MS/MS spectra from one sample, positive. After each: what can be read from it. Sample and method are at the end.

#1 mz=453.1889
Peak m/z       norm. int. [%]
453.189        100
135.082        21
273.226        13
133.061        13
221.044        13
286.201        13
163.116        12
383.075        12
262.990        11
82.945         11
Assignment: Tentative composition C24H30NaO7+. A better scan would help confirm this. Eluted at 5.8 min.

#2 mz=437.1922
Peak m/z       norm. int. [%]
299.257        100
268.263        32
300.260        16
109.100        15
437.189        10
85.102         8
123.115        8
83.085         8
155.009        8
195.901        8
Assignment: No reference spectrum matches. No confident formula. By mass alone: 85.102 C6H13+, 83.085 C6H11+. Eluted at 6.3 min.

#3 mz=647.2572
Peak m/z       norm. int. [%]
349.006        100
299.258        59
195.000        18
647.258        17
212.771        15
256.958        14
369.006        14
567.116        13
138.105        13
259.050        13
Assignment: C24H50NaO14P2+; most likely C24H50O14P2 as [M+Na]+. No structure assigned. Another ion of the same compound would help confirm this. Eluted at 5.9 min.
Peak formulas, by exact mass: m/z 256.958 C3H8NaO8P2+ | m/z 299.258 C18H35O3+ | m/z 647.258 C24H50NaO14P2+ (precursor)

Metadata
Species named by the depositors: Homo sapiens
Mass spectrometer: maXis
Preparation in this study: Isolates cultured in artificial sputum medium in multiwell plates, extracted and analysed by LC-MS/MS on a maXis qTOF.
Material: culture
Medium: artificial sputum medium
Dataset: CF Strains ASM Media
